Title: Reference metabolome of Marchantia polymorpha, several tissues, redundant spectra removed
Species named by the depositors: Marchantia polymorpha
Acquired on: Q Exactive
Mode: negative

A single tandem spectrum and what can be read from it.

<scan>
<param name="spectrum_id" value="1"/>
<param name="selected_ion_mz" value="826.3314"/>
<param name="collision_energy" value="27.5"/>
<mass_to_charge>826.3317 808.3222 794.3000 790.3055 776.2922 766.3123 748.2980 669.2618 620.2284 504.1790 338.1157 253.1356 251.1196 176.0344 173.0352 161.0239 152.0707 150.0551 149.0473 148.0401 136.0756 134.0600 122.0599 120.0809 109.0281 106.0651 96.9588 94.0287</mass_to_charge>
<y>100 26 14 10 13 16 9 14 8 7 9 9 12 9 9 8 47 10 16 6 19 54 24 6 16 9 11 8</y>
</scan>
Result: Neutral losses: H2O to 808.3222, C2H4O2 to 766.3123. Small ions: 149.0473 C6H5N4O-. No formula scored well. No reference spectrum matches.
